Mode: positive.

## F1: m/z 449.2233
70.0655 0.22 <C4H8N+>,
72.0811 0.14 <C4H10N+>,
74.0604 0.15 <C3H8NO+>,
84.0810 0.12 <C5H10N+>,
86.0966 1.00 <C5H12N+>,
101.0711 0.11 <C4H9N2O+>,
132.1021 0.54 <C6H14NO2+>,
143.1180 0.16 <C7H15N2O+>,
201.1237 0.16 <C9H17N2O3+>,
203.1394 0.22 <C9H19N2O3+>,
229.1184 0.11 <C10H17N2O4+>,
243.1342 0.16 <C11H19N2O4+>,
247.1296 0.12 <C10H19N2O5+>,
263.1753 0.11 <C15H23N2O2+>
Ion C18H33N4O9+, likely [M+H]+ of C18H32N4O9; structure open. This scan alone may not settle the call. Confidence 0.89. RT = 41 s

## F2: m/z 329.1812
70.0655 1.00 <C4H8N+>,
72.0812 0.35 <C4H10N+>,
84.0810 0.33 <C5H10N+>,
86.0966 0.39 <C5H12N+>,
116.0707 0.22 <C5H10NO2+>,
120.0808 0.20,
127.0867 0.18 <C6H11N2O+>,
129.1023 0.17 <C6H13N2O+>,
166.0864 0.15 <C9H12NO2+>,
185.0923 0.21 <C8H13N2O3+>,
244.0969 0.17,
264.1233 0.18,
292.1176 0.23,
310.1283 0.40
Ion formula probably C14H25N4O5+. This ion alone may not settle the call. Confidence 0.73. RT = 44 s

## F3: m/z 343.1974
70.0655 1.00 <C4H8N+>,
72.0812 0.23 <C4H10N+>,
84.0810 0.17 <C5H10N+>,
86.0966 0.58 <C5H12N+>,
110.0714 0.73 <C5H8N3+>,
116.0707 0.40 <C5H10NO2+>,
118.0864 0.15 <C5H12NO2+>,
181.0974 0.13 <C9H13N2O2+>,
183.1129 0.13 <C9H15N2O2+>,
209.0923 0.12 <C10H13N2O3+>,
215.1394 0.13 <C10H19N2O3+>,
228.1345 0.18 <C10H18N3O3+>,
230.1136 0.20 <C9H16N3O4+>,
231.0976 0.15 <C9H15N2O5+>
[M+H]+ of C15H26N4O5; a weak lead is Leu-Asn-Pro, CC(C)CC(N)C(=O)NC(CC(N)=O)C(=O)N1CCCC1C(=O)O or something close to it. Confidence 0.51. RT = 41 s.
Candidates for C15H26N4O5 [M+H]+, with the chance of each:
- 0.38 Leu-Asn-Pro, CC(C)CC(N)C(=O)NC(CC(N)=O)C(=O)N1CCCC1C(=O)O
- 0.07 Ile-Asn-Pro, CCC(C)C(N)C(=O)NC(CC(N)=O)C(=O)N1CCCC1C(=O)O
- 0.55 something else

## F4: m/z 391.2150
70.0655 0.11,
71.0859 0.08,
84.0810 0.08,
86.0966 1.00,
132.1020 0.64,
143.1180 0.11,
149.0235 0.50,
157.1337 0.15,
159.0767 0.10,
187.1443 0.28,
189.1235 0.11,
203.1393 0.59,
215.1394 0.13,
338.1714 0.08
Fragments with one fitting formula: 159.0767 C6H11N2O3+, 86.0966 C5H12N+, 84.0810 C5H10N+, 71.0859 C5H11+, 70.0655 C4H8N+. Often a marker: 86.0966 (leucine or isoleucine immonium); isomers are possible. RT = 42 s

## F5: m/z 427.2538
70.0655 0.10 <C4H8N+>,
84.0446 0.07 <C4H6NO+>,
84.0810 0.07 <C5H10N+>,
86.0966 0.08 <C5H12N+>,
120.0809 0.18,
136.0759 0.08 <C8H10NO+>,
181.0609 0.05 <C8H9N2O3+>,
182.0810 0.06 <C9H12NO3+>,
187.1079 0.08 <C8H15N2O3+>,
198.0915 0.06 <C13H12NO+>,
217.0822 0.10 <C8H13N2O5+>,
225.1213 1.00 <C9H18N2NaO3+>,
226.1246 0.10,
373.1396 0.10
Ion formula probably C18H36N4NaO6+. This ion alone may not settle the call. Confidence 0.89. RT = 41 s

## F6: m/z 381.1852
72.0811 0.43 <C4H10N+>,
86.0966 0.31 <C5H12N+>,
102.0551 0.34 <C4H8NO2+>,
120.0808 0.24,
136.0758 1.00 <C8H10NO+>,
150.0915 0.32 <C9H12NO+>,
173.0923 0.57 <C7H13N2O3+>,
182.0812 0.26 <C9H12NO3+>,
186.1125 0.23 <C9H16NO3+>,
201.0870 0.31 <C8H13N2O4+>,
219.1342 0.26 <C9H19N2O4+>,
235.1441 0.44 <C13H19N2O2+>,
297.1441 0.84 <C14H21N2O5+ loss of CH8O4>,
327.1348 0.34
Ion C15H29N2O9+, likely [M+H]+ of C15H28N2O9; structure open. This scan alone may not settle the call. Confidence 0.76. RT = 42 s

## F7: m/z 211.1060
69.0703 0.67 <C5H9+>,
70.0655 0.61 <C4H8N+>,
84.0811 0.39 <C5H10N+>,
86.0966 0.57 <C5H12N+>,
98.0216 0.23 <C2H5NNaO2+>,
105.0337 0.30 <C7H5O+>,
110.0238 0.76 <C5H4NO2+>,
110.0714 0.38,
120.0809 0.71,
126.0551 0.21 <C6H8NO2+ loss of C2H8NNaO>,
143.1181 0.23 <C7H15N2O+ loss of CHNaO2>,
149.0599 0.54,
166.0864 0.77,
211.1057 1.00 <C8H16N2NaO3+ precursor>
Ion formula probably C8H16N2NaO3+. This scan alone may not settle the call. Confidence 0.66. RT = 43 s

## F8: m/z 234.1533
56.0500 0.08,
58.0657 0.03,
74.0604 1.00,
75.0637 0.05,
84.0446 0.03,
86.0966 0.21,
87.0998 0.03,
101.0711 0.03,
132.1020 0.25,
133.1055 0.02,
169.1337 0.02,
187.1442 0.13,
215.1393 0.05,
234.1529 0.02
[M+H]+ of C10H20N2O4; a weak lead is Ile-Thr, CCC(C)C(N)C(=O)NC(C(=O)O)C(C)O or something close to it. Class: Carboxylic acids and derivatives. What was isolated is the M+1 isotope of that ion. Confidence 0.50. RT = 43 s

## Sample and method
Source: Mus musculus
Mass spectrometer: Q Exactive
Preparation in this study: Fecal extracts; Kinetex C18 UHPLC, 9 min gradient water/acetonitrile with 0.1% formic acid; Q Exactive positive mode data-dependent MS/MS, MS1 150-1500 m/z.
Material: feces
Strain: C57BL/6N
Method: C18 UHPLC, Q Exactive, positive mode
Title: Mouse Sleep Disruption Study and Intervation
